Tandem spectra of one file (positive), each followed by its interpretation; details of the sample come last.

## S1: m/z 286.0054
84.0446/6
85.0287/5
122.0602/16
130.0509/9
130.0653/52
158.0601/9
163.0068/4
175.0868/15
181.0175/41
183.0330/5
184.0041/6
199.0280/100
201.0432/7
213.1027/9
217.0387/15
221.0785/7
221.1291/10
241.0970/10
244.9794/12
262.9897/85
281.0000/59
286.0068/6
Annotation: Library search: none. Formula: undetermined. Low-mass fragments fit 84.0446 C4H6NO+. Elutes at 2.0 min.

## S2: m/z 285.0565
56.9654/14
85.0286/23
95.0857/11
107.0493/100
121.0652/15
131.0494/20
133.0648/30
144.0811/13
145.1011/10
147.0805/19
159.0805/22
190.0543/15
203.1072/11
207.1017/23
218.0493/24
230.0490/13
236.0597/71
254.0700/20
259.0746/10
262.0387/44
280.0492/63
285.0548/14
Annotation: Likely calcium adduct ion: CaC12H18O3Cl+. (p = 0.58). Elutes at 2.6 min.

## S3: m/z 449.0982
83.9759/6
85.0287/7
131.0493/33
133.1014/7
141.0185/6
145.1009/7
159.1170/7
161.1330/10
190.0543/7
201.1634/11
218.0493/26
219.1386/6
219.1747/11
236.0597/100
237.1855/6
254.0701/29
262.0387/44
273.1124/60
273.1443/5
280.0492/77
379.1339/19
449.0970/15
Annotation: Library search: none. Formula candidates: C19H23NaO9P+ (score 0.10, explains 92%); C15H23N4O8P2+ (score 0.09, explains 92%). Low-mass fragments fit 161.1330 C12H17+, 159.1170 C12H15+, 145.1009 C11H13+, 133.1014 C10H13+, 85.0287 C4H5O2+. Elutes at 2.7 min.

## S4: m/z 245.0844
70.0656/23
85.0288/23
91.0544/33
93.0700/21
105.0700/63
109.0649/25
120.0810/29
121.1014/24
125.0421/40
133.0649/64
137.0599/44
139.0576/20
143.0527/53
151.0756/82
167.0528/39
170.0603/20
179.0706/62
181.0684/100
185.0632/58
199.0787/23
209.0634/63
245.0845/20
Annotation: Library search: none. Formula: undetermined. Neutral losses: 2 H2O to 209.0634, CH2O2 to 199.0787, C2H4O2 to 185.0632, CH2O2 + H2O to 181.0684. Low-mass fragments fit 121.1014 C9H13+, 109.0649 C7H9O+, 105.0700 C8H9+, 93.0700 C7H9+, 91.0544 C7H7+, 85.0288 C4H5O2+. Often a marker: 91.0544 (benzyl or tropylium); isomers are possible. Elutes at 2.4 min.

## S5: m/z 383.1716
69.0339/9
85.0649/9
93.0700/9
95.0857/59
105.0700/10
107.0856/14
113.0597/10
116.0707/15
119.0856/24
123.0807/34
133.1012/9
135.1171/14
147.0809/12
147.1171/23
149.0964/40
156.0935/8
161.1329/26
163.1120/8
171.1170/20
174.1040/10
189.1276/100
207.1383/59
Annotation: Likely formula C19H26O8 ([M+H]+, ion C19H27O8+). (p = 0.82). Elutes at 1.9 min.
Assigned peaks: 207.1383: C13H19O2+; 189.1276: C13H17O+; 174.1040: C12H14O+•; 171.1170: C13H15+; 163.1120: C11H15O+; 161.1329: C12H17+; 149.0964: C10H13O+; 147.1171: C11H15+; 147.0809: C10H11O+; 135.1171: C10H15+; 133.1012: C10H13+; 123.0807: C8H11O+; 119.0856: C9H11+; 113.0597: C6H9O2+; 107.0856: C8H11+; 105.0700: C8H9+; 95.0857: C7H11+; 93.0700: C7H9+; 85.0649: C5H9O+; 69.0339: C4H5O+

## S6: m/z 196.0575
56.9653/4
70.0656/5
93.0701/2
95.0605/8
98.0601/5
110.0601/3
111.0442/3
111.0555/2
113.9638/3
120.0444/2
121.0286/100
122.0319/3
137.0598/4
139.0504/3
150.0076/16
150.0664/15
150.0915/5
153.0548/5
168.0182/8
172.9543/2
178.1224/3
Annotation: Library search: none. Formula: undetermined. Elutes at 1.1 min.

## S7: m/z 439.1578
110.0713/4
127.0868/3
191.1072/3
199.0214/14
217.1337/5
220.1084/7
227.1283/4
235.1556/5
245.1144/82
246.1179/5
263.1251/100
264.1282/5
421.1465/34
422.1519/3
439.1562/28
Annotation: Tentative composition C19H28NaO10+. (p = 0.80). Elutes at 2.3 min.
Assigned peaks: 439.1562: C19H28NaO10+ (precursor); 421.1465: C19H26NaO9+ (loss of H2O); 263.1251: C13H20NaO4+; 245.1144: C13H18NaO3+; 227.1283: C12H19O4+; 199.0214: C6H8NaO6+

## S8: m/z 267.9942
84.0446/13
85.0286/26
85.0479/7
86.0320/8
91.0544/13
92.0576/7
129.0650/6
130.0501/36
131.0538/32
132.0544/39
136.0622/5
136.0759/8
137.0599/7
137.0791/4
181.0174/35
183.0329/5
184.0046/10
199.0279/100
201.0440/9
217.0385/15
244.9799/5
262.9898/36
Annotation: Likely metal adduct ion. This scan alone may not settle the call. (p = 0.59). Elutes at 1.8 min.

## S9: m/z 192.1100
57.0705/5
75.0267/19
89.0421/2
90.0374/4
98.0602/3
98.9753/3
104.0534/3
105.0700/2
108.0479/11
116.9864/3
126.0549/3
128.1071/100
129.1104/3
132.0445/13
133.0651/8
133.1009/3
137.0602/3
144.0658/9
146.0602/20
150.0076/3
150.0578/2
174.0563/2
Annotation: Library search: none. Formula: undetermined. Low-mass fragments fit 128.1071 C7H14NO+, 57.0705 C4H9+. Elutes at 1.2 min.

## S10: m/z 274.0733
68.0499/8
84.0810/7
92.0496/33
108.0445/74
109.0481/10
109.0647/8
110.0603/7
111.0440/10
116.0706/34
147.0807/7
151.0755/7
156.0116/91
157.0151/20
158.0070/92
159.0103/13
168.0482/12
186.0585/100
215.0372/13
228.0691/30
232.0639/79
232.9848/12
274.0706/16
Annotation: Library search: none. Formula: undetermined. Neutral losses: C2H2O to 232.0639, CH2O2 to 228.0691. Low-mass fragments fit 116.0706 C5H10NO2+, 110.0603 C6H8NO+, 108.0445 C6H6NO+, 92.0496 C6H6N+, 84.0810 C5H10N+, 68.0499 C4H6N+. Elutes at 2.1 min.

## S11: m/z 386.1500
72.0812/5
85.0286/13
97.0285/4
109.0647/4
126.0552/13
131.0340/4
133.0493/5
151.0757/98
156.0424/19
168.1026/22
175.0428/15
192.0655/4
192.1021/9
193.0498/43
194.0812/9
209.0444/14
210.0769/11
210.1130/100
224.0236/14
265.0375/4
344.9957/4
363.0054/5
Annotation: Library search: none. Formula: undetermined. Low-mass fragments fit 168.1026 C9H14NO2+, 126.0552 C6H8NO2+, 85.0286 C4H5O2+. Elutes at 1.4 min.

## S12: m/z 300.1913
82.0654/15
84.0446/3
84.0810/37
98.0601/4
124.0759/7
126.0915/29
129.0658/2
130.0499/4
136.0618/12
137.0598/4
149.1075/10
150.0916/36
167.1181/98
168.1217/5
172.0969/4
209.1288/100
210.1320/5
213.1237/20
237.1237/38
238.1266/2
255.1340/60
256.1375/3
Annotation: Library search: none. Formula candidates: C14H26N3O4+ (score 0.29, explains 89%). Neutral losses: C2H7N to 255.1340, C3H9NO2 to 209.1288. Low-mass fragments fit 167.1181 C9H15N2O+, 150.0916 C9H12NO+, 149.1075 C9H13N2+, 126.0915 C7H12NO+, 124.0759 C7H10NO+, 84.0810 C5H10N+, 82.0654 C5H8N+. Often a marker: 84.0810 (lysine or pipecolate immonium); isomers are possible. Elutes at 1.2 min.

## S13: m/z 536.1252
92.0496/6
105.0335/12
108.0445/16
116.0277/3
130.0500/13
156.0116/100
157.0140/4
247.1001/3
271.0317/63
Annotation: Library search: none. Formula: undetermined. Low-mass fragments fit 130.0500 C5H8NO3+, 108.0445 C6H6NO+, 92.0496 C6H6N+. Elutes at 2.2 min.

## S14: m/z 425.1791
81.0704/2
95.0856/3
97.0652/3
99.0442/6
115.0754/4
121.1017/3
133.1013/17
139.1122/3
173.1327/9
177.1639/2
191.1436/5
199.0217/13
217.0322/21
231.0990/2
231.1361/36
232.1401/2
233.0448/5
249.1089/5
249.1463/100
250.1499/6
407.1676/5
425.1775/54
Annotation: Likely formula C19H30O9 ([M+Na]+, ion C19H30NaO9+). (p = 0.86). Elutes at 2.4 min.
Assigned peaks: 425.1775: C19H30NaO9+ (precursor); 407.1676: C19H28NaO8+ (loss of H2O); 249.1463: C13H22NaO3+; 249.1089: C12H18NaO4+; 233.0448: C12H9O5+; 231.1361: C13H20NaO2+; 217.0322: C6H10NaO7+; 199.0217: C6H8NaO6+; 191.1436: C13H19O+; 173.1327: C13H17+; 133.1013: C10H13+; 99.0442: C5H7O2+

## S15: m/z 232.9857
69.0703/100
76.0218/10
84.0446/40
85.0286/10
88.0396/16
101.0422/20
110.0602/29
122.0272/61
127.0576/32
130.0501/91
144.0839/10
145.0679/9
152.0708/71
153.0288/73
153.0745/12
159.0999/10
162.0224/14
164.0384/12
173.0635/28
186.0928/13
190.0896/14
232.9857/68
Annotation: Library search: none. Formula: undetermined. Neutral losses: SO3 to 153.0288. Low-mass fragments fit 153.0288 C6H5N2O3+, 85.0286 C4H5O2+. Elutes at 1.9 min.

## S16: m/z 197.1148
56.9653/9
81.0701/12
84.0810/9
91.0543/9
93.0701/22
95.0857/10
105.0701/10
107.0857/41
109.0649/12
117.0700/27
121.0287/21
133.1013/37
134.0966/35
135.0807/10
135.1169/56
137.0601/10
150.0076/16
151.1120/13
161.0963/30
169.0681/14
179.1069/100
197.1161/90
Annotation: Tentative composition C9H18NaO3+. The call may need more than this one scan. Elutes at 2.6 min.

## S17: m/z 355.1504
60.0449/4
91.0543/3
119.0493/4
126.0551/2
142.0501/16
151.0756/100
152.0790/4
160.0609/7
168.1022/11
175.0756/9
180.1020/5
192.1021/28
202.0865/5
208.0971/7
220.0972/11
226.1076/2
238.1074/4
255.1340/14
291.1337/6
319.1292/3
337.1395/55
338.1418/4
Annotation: Likely formula C16H22N2O7 ([M+H]+, ion C16H23N2O7+). (p = 0.80). Elutes at 1.9 min.
Assigned peaks: 337.1395: C16H21N2O6+ (loss of H2O); 291.1337: C15H19N2O4+ (loss of CH2O2 + H2O); 255.1340: C12H19N2O4+; 220.0972: C12H14NO3+; 208.0971: C11H14NO3+; 202.0865: C12H12NO2+; 192.1021: C11H14NO2+; 180.1020: C10H14NO2+; 175.0756: C11H11O2+; 168.1022: C9H14NO2+; 160.0609: C6H10NO4+; 151.0756: C9H11O2+; 142.0501: C6H8NO3+; 119.0493: C8H7O+; 60.0449: C2H6NO+

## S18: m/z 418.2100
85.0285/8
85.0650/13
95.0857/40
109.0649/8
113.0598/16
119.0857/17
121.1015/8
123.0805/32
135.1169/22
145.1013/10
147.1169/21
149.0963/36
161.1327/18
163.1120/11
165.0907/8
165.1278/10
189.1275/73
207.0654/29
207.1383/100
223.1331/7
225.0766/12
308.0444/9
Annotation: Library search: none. Formula: undetermined. Low-mass fragments fit 165.1278 C11H17O+, 163.1120 C11H15O+, 161.1327 C12H17+, 149.0963 C10H13O+, 147.1169 C11H15+, 145.1013 C11H13+, 135.1169 C10H15+, 121.1015 C9H13+, 119.0857 C9H11+, 113.0598 C6H9O2+, 109.0649 C7H9O+, 95.0857 C7H11+, 85.0650 C5H9O+, 85.0285 C4H5O2+. Elutes at 2.1 min.

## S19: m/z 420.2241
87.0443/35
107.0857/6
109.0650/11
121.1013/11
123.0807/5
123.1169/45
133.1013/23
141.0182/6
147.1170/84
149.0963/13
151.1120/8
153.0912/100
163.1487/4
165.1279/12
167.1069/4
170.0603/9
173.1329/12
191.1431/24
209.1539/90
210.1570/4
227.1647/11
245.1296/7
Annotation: Likely formula C19H30O9 ([M+NH4]+, ion C19H34NO9+). (p = 0.79). Elutes at 2.4 min.
Assigned peaks: 227.1647: C13H23O3+; 209.1539: C13H21O2+; 191.1431: C13H19O+; 173.1329: C13H17+; 170.0603: C11H8NO+; 167.1069: C10H15O2+; 165.1279: C11H17O+; 163.1487: C12H19+; 153.0912: C9H13O2+; 151.1120: C10H15O+; 149.0963: C10H13O+; 147.1170: C11H15+; 141.0182: C6H5O4+; 133.1013: C10H13+; 123.1169: C9H15+; 123.0807: C8H11O+; 121.1013: C9H13+; 109.0650: C7H9O+; 107.0857: C8H11+; 87.0443: C4H7O2+

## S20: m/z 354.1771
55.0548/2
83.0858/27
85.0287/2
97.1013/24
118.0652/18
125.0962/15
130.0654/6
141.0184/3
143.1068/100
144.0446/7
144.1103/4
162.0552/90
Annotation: The ion is C14H28NO9+. This scan alone may not settle the call. (p = 0.93). Elutes at 2.1 min.
Assigned peaks: 162.0552: C9H8NO2+; 143.1068: C8H15O2+; 125.0962: C8H13O+; 97.1013: C7H13+; 83.0858: C6H11+

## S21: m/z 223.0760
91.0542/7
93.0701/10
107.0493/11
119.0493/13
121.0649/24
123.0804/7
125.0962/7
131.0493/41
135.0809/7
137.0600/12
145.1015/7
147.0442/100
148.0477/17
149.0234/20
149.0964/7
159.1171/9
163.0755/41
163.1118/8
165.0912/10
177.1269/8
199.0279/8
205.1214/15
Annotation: Tentative composition C15H11O2+. This scan alone may not settle the call. (p = 0.75). Elutes at 1.9 min.
Assigned peaks: 147.0442: C9H7O2+ (loss of C6H4); 131.0493: C9H7O+ (loss of C6H4O); 119.0493: C8H7O+; 107.0493: C7H7O+; 91.0542: C7H7+

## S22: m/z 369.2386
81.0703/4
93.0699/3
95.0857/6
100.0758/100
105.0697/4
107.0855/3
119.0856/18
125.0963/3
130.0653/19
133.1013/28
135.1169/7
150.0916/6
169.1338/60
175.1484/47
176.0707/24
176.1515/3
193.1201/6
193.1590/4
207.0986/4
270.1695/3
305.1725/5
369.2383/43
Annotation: Tentative composition C19H33N2O5+. This scan alone may not settle the call. (p = 0.88). Elutes at 2.4 min.
Assigned peaks: 369.2383: C19H33N2O5+ (precursor); 193.1590: C13H21O+; 176.0707: C10H10NO2+; 175.1484: C13H19+; 169.1338: C9H17N2O+; 150.0916: C9H12NO+; 135.1169: C10H15+; 133.1013: C10H13+; 130.0653: C9H8N+; 119.0856: C9H11+; 100.0758: C5H10NO+; 95.0857: C7H11+

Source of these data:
Organism or sample type: Homo sapiens
Instrument: Q Exactive
Method: C18 positive ESI, Q Exactive
Extract: methanol
Clinical group: healthy
Material: urine
Study: Amerindians UrbanizationGradient
